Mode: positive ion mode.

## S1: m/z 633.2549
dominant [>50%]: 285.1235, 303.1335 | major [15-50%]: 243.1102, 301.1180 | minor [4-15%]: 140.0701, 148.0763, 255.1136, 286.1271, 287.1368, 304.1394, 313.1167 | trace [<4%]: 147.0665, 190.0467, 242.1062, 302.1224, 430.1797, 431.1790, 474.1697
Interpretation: Likely formula C33H36N4O9 ([M+H]+, ion C33H37N4O9+). Elutes at 262 s.
Annotated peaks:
- 140.0701 C7H10NO2+
- 148.0763 C9H10NO+
- 243.1102 C11H17NO5+•
- 255.1136 C15H15N2O2+
- 285.1235 C16H17N2O3+
- 287.1368 C16H19N2O3+
- 301.1180 C16H17N2O4+
- 303.1335 C16H19N2O4+
- 313.1167 C17H17N2O4+

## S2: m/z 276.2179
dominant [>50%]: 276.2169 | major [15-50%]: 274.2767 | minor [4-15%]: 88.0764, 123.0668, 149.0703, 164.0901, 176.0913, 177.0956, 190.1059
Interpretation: Best ion formula, uncertain: C15H26N5+. This scan alone may not settle the call. Elutes at 359 s.

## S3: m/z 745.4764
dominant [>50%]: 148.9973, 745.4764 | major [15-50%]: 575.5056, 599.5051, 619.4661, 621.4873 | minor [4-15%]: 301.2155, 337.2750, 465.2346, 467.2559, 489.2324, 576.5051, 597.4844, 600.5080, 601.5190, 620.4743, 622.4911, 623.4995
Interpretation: Best ion formula, uncertain: C41H71NaO8P+. This scan alone may not settle the call. Elutes at 640 s.
Structure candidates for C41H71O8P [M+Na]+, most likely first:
- CCC=CCC=CCC=CCCCCCCCC(=O)OC(COC(=O)CCCCCCCC=CCC=CCCCCC)COP(=O)(O)OCC 26%
- other 74%
Annotated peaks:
- 148.9973 C2H7NaO4P+
- 301.2155 C20H29O2+
- 337.2750 C21H37O3+
- 465.2346 C23H39NaO6P+
- 467.2559 C25H40O6P+
- 575.5056 C37H67O4+
- 599.5051 C39H67O4+
- 621.4873 C39H66NaO4+
- 623.4995 C39H68NaO4+

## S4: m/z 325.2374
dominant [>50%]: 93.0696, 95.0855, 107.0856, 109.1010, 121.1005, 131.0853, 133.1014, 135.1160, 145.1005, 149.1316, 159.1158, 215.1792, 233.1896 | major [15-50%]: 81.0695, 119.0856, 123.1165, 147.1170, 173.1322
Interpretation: Likely the lipid MG 16:3 (C19H32O4, [M+H]+). Elutes at 372 s.
Annotated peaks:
- 81.0695 C6H9+
- 93.0696 C7H9+
- 95.0855 C7H11+
- 107.0856 C8H11+
- 109.1010 C8H13+
- 119.0856 C9H11+
- 121.1005 C9H13+
- 123.1165 C9H15+
- 131.0853 C10H11+
- 133.1014 C10H13+
- 135.1160 C10H15+
- 145.1005 C11H13+
- 147.1170 C11H15+
- 149.1316 C11H17+
- 159.1158 C12H15+
- 173.1322 C13H17+
- 215.1792 C16H23+
- 233.1896 C16H25O+ (C3H8O3 lost)

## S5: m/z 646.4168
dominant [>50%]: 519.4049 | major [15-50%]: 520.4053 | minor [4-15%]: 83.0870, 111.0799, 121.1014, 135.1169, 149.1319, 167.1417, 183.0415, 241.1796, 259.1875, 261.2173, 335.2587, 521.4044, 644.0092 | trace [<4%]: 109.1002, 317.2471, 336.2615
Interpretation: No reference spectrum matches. No confident formula. Small ions: 149.1319 C11H17+, 135.1169 C10H15+, 121.1014 C9H13+. Elutes at 510 s.

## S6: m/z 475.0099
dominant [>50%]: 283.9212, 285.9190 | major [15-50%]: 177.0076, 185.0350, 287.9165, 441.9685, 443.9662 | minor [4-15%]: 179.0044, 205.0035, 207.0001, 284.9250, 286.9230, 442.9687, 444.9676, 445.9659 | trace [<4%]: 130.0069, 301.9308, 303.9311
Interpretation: Reads as inorganic or metal-containing ion. Elutes at 321 s.

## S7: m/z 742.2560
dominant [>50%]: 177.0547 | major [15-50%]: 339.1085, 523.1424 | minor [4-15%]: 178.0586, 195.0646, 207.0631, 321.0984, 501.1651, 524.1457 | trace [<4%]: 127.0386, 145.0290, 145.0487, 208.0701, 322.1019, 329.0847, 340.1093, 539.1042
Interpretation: [M+NH4]+ of C33H40O18; a weak lead is COc1cc(C=CC(=O)OC2C(O)C(CO)OC(OC3(CO)OC(COC(=O)C=Cc4cc(OC)c(O)c(OC)c4)C(O)C3O)C2O)ccc1O or something close to it. Elutes at 256 s.
Annotated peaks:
- 177.0547 C10H9O3+
- 195.0646 C10H11O4+
- 339.1085 C16H19O8+
- 501.1651 C15H33O18+
- 523.1424 C24H27O13+

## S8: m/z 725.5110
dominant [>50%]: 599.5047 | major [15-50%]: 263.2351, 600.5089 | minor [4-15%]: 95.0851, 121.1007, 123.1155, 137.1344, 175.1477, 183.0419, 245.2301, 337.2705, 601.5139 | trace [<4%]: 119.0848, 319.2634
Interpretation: Likely formula C41H73O8P ([M+H]+, ion C41H74O8P+). Elutes at 497 s.
Structure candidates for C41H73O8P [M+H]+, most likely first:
- CCCCCC=CCC=CCCCCCCCC(=O)OCC(COP(=O)(O)OCC)OC(=O)CCCCCCCC=CCC=CCCCCC 30%
- CCC=CCC=CCC=CCCCCCCCCCC(=O)OC(COC(=O)CCCCCCCC=CCCCCCC)COP(=O)(O)OCC 9%
- other 61%
Annotated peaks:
- 95.0851 C7H11+
- 121.1007 C9H13+
- 175.1477 C13H19+
- 183.0419 C5H12O5P+
- 263.2351 C18H31O+
- 599.5047 C39H67O4+

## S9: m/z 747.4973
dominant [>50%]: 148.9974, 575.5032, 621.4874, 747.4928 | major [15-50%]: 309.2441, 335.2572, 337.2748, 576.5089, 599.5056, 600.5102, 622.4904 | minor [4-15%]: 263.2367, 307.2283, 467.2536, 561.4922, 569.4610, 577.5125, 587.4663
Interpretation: [M+Na]+ of C41H73O8P; a weak lead is CCCCCC=CCC=CCCCCCCCC(=O)OCC(COP(=O)(O)OCC)OC(=O)CCCCCCCC=CCC=CCCCCC or something close to it. Elutes at 605 s.
Structure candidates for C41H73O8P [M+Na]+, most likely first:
- CCCCCC=CCC=CCCCCCCCC(=O)OCC(COP(=O)(O)OCC)OC(=O)CCCCCCCC=CCC=CCCCCC 43%
- other 57%
Annotated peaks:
- 148.9974 C2H7NaO4P+
- 263.2367 C18H31O+
- 337.2748 C21H37O3+
- 599.5056 C39H67O4+

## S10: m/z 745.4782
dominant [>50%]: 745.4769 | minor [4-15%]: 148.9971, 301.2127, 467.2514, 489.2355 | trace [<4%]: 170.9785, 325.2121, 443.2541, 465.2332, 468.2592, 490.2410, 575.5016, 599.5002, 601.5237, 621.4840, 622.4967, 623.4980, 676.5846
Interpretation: Best ion formula, uncertain: C41H71NaO8P+. Another ion of the same compound would help confirm this. Elutes at 736 s.
Annotated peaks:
- 148.9971 C2H7NaO4P+
- 301.2127 C18H30NaO2+
- 467.2514 C23H41NaO6P+
- 489.2355 C25H39NaO6P+
- 621.4840 C39H66NaO4+
- 623.4980 C39H68NaO4+
- 745.4769 C41H71NaO8P+ (precursor)

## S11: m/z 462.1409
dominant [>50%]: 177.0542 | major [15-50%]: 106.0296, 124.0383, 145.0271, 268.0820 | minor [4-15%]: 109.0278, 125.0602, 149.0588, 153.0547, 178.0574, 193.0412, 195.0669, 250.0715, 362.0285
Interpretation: Likely formula C22H23NO10 ([M+H]+, ion C22H24NO10+). Elutes at 236 s.
Annotated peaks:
- 106.0296 C6H4NO+
- 109.0278 C6H5O2+
- 124.0383 C6H6NO2+
- 125.0602 C7H9O2+
- 145.0271 C9H5O2+
- 149.0588 C9H9O2+
- 153.0547 C8H9O3+
- 177.0542 C10H9O3+
- 250.0715 C12H12NO5+
- 268.0820 C12H14NO6+

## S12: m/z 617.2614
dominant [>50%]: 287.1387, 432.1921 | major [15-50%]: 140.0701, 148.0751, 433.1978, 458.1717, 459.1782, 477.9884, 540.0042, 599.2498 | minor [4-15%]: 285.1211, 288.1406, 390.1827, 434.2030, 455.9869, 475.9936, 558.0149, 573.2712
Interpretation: Likely formula C33H36N4O8 ([M+H]+, ion C33H37N4O8+). Elutes at 294 s.
Annotated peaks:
- 140.0701 C7H10NO2+
- 148.0751 C9H10NO+
- 285.1211 C16H17N2O3+
- 287.1387 C16H19N2O3+
- 432.1921 C25H26N3O4+
- 573.2712 C32H37N4O6+ (CO2 lost)
- 599.2498 C33H35N4O7+ (H2O lost)

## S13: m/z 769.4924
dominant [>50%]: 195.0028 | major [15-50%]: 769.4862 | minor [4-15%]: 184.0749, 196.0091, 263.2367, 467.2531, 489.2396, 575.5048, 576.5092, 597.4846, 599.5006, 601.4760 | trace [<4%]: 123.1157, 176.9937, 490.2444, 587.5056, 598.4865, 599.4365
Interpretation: Likely formula C40H75O10P ([M+Na]+, ion C40H75NaO10P+). Elutes at 618 s.
Annotated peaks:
- 195.0028 C3H9NaO6P+
- 263.2367 C18H31O+
- 467.2531 C23H41NaO6P+
- 575.5048 C37H67O4+

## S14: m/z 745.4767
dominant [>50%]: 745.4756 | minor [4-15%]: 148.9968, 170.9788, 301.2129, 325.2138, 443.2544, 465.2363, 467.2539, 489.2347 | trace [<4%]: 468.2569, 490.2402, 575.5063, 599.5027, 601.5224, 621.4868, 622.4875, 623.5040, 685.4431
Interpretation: Likely formula C41H71O8P ([M+Na]+, ion C41H71NaO8P+). This scan alone may not settle the call. Elutes at 704 s.
Structure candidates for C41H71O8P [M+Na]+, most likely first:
- CCC=CCC=CCC=CCCCCCCCC(=O)OC(COC(=O)CCCCCCCC=CCC=CCCCCC)COP(=O)(O)OCC 30%
- other 70%
Annotated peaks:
- 148.9968 C2H7NaO4P+
- 301.2129 C18H30NaO2+
- 489.2347 C25H39NaO6P+
- 621.4868 C39H66NaO4+
- 745.4756 C41H71NaO8P+ (precursor)

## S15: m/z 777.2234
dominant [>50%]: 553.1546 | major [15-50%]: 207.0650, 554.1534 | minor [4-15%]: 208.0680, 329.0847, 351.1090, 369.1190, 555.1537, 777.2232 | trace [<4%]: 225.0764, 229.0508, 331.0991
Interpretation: [M+Na]+ of C34H42O19; a weak lead is COc1cc(C=CC(=O)OC2OC(COC3OC(CO)C(O)C(O)C3O)C(OC(=O)C=Cc3cc(OC)c(O)c(OC)c3)C(O)C2O)cc(OC)c1O or something close to it. Elutes at 253 s.
Structure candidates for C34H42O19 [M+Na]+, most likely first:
- 1,2-Disinapoylgentiobiose, COc1cc(C=CC(=O)OC2OC(COC3OC(CO)C(O)C(O)C3O)C(O)C(O)C2OC(=O)C=Cc2cc(OC)c(O)c(OC)c2)cc(OC)c1O 21%
- Sibiricose A4, COc1cc(C=CC(=O)OC2C(CO)OC(OC3(CO)OC(CO)C(O)C3OC(=O)C=Cc3cc(OC)c(O)c(OC)c3)C(O)C2O)cc(OC)c1O 7%
- COc1cc(C=CC(=O)OCC2OC(OCC3OC(OC(=O)C=Cc4cc(OC)c(O)c(OC)c4)C(O)C(O)C3O)C(O)C(O)C2O)cc(OC)c1O 6%
- COc1cc(C=CC(=O)OC2OC(COC3OC(CO)C(O)C(O)C3O)C(OC(=O)C=Cc3cc(OC)c(O)c(OC)c3)C(O)C2O)cc(OC)c1O 4%
- 3',6-Disinapoylsucrose, COc1cc(C=CC(=O)OCC2OC(OC3(CO)OC(CO)C(O)C3OC(=O)C=Cc3cc(OC)c(O)c(OC)c3)C(O)C(O)C2O)cc(OC)c1O 4%
- other 58%
Annotated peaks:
- 207.0650 C11H11O4+
- 351.1090 C17H19O8+
- 369.1190 C17H21O9+
- 777.2232 C34H42NaO19+ (precursor)

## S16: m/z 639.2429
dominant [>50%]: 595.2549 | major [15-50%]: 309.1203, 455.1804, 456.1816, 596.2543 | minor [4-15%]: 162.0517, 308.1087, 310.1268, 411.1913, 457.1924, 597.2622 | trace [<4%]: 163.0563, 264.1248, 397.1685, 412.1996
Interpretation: Likely formula C33H36N4O8 ([M+Na]+, ion C33H36N4NaO8+). Class: Tetrapyrroles and derivatives. Another ion of the same compound would help confirm this. Elutes at 293 s.
Annotated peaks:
- 162.0517 C7H9NNaO2+
- 595.2549 C32H36N4NaO6+ (CO2 lost)

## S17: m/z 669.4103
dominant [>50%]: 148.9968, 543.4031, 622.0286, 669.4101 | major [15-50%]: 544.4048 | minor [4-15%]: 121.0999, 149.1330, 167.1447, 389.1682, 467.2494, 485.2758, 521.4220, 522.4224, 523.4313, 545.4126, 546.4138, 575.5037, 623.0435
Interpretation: Likely formula C34H63O9P ([M+Na]+, ion C34H63NaO9P+). Another ion of the same compound would help confirm this. Elutes at 539 s.
Annotated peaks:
- 121.0999 C9H13+
- 148.9968 C2H7NaO4P+
- 149.1330 C11H17+
- 389.1682 C16H31NaO7P+
- 467.2494 C23H41NaO6P+
- 521.4220 C32H57O5+
- 669.4101 C34H63NaO9P+ (precursor)

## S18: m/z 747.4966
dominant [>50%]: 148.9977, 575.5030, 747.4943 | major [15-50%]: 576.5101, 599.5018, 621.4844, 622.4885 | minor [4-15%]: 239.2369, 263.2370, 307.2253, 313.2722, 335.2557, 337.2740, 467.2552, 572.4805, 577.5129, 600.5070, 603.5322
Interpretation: [M+Na]+ of C41H73O8P; a weak lead is CCCCCC=CCC=CCCCCCCCC(=O)OCC(COP(=O)(O)OCC)OC(=O)CCCCCCCC=CCC=CCCCCC or something close to it. Elutes at 583 s.
Structure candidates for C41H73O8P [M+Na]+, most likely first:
- CCCCCC=CCC=CCCCCCCCC(=O)OCC(COP(=O)(O)OCC)OC(=O)CCCCCCCC=CCC=CCCCCC 44%
- other 56%
Annotated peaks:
- 148.9977 C2H7NaO4P+
- 239.2369 C16H31O+
- 263.2370 C18H31O+
- 313.2722 C19H37O3+
- 337.2740 C21H37O3+
- 747.4943 C41H73NaO8P+ (precursor)

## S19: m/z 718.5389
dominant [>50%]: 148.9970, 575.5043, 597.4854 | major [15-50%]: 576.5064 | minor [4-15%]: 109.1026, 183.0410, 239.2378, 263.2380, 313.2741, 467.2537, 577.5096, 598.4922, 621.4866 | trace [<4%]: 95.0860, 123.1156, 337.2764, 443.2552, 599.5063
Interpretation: [M+NH4]+ of C39H73O8P; a weak lead is 1-palmitoyl-2-linoleoyl-glycero-3-phosphoethanol, CCCCCC=CCC=CCCCCCCCC(=O)OC(COC(=O)CCCCCCCCCCCCCCC)COP(=O)(O)OCC or something close to it. Elutes at 639 s.
Structure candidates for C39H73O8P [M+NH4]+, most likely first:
- 1-palmitoyl-2-linoleoyl-glycero-3-phosphoethanol, CCCCCC=CCC=CCCCCCCCC(=O)OC(COC(=O)CCCCCCCCCCCCCCC)COP(=O)(O)OCC 70%
- CCCCCC=CCC=CCCCCCCCC(=O)OCC(COP(=O)(O)OCC)OC(=O)CCCCCCCCCCCCCCC 8%
- other 22%
Annotated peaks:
- 183.0410 C5H12O5P+
- 239.2378 C16H31O+
- 263.2380 C18H31O+
- 313.2741 C19H37O3+
- 575.5043 C37H67O4+
- 597.4854 C32H70O7P+
- 598.4922 C35H69NO4P+
- 621.4866 C34H70O7P+ (C5H7NO lost)

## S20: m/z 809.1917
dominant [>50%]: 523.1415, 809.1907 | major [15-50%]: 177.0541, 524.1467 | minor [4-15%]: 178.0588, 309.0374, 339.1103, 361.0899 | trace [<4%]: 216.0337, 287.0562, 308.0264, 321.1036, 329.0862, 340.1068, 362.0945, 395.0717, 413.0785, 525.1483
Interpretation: Likely formula C37H38O19 ([M+Na]+, ion C37H38NaO19+). Elutes at 236 s.
Structure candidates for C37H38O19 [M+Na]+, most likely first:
- COc1cc(C=CC(=O)OCC2OC(OC3C(Oc4c(-c5ccc(O)cc5)oc5cc(O)cc(O)c5c4=O)OC(CO)C(O)C3O)C(O)C(O)C2O)ccc1O 13%
- COc1cc(C=CC(=O)OCC2OC(Oc3c(-c4ccc(O)cc4)oc4cc(OC5OC(CO)C(O)C(O)C5O)cc(O)c4c3=O)C(O)C(O)C2O)ccc1O 5%
- COc1cc(C=CC(=O)OC2C(OC3C(CO)OC(Oc4c(-c5ccc(O)cc5)oc5cc(O)cc(O)c5c4=O)C(O)C3O)OC(CO)C(O)C2O)ccc1O 4%
- other 78%
Annotated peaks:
- 177.0541 C10H9O3+
- 287.0562 C15H11O6+
- 321.1036 C9H21O12+
- 809.1907 C37H38NaO19+ (precursor)

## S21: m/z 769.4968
dominant [>50%]: 195.0023, 769.4874 | minor [4-15%]: 491.2625, 519.2925, 575.5034, 576.5104, 597.4853 | trace [<4%]: 184.0717, 239.2330, 325.2101, 492.2662, 520.2990, 577.5103, 598.4874, 599.5062, 629.5543, 766.4726
Interpretation: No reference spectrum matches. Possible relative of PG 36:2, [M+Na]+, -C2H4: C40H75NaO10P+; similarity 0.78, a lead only. No confident formula. Elutes at 583 s.

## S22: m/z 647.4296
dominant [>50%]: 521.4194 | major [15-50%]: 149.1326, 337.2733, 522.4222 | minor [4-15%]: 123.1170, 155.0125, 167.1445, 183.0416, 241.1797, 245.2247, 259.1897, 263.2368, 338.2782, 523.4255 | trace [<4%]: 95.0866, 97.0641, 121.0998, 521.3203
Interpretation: Likely formula C34H63O9P ([M+H]+, ion C34H64O9P+). Elutes at 538 s.
Structure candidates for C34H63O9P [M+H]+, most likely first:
- CCCCCC=CCC=CCCCCCCCC(=O)OC(COC(=O)CCCCCCCCCCO)COP(=O)(O)OCC (in silico) 11%
- CCCCCC=CCC=CCCCCCCCC(=O)OCC(COP(=O)(O)OCC)OC(=O)CCCCCCCCCCO (in silico) 5%
- other 84%
Annotated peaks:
- 123.1170 C9H15+
- 149.1326 C11H17+
- 183.0416 C5H12O5P+
- 241.1797 C14H25O3+
- 245.2247 C18H29+
- 259.1897 C14H27O4+
- 263.2368 C18H31O+
- 337.2733 C21H37O3+
- 521.4194 C32H57O5+

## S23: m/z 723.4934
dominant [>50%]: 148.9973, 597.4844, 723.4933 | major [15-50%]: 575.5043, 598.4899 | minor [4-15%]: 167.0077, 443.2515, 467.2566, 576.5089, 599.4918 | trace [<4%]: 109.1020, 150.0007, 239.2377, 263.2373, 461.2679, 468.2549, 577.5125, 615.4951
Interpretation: [M+Na]+ of C39H73O8P; a weak lead is CCCCCC=CCC=CCCCCCCCC(=O)OCC(COP(=O)(O)OCC)OC(=O)CCCCCCCCCCCCCCC or something close to it. Elutes at 768 s.
Structure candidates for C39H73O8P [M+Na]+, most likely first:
- 1-palmitoyl-2-linoleoyl-glycero-3-phosphoethanol, CCCCCC=CCC=CCCCCCCCC(=O)OC(COC(=O)CCCCCCCCCCCCCCC)COP(=O)(O)OCC 30%
- CCCCCC=CCC=CCCCCCCCC(=O)OCC(COP(=O)(O)OCC)OC(=O)CCCCCCCCCCCCCCC 20%
- CCCCCC=CCC=CCCCCCCCC(=O)OC(COC(=O)C(C)CCCCCCCCCCCCC)COP(=O)(O)OCC 4%
- other 46%
Annotated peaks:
- 148.9973 C2H7NaO4P+
- 167.0077 C2H9NaO5P+
- 443.2515 C21H41NaO6P+
- 575.5043 C37H67O4+
- 598.4899 C37H67NaO4+•
- 723.4933 C39H73NaO8P+ (precursor)

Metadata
Source given for the study: food metagenome
MS platform: maXis
Study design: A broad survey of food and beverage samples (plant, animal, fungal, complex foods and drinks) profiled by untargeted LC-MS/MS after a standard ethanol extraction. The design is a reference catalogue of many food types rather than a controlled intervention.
Material: Collards_raw
Setting: solid material, frozen
Food category: food_source_plant
Extract: ethanol-water (19:1)
Method: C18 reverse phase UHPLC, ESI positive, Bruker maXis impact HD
Study: GFOP - Food - Beverage - Data set 1
Repository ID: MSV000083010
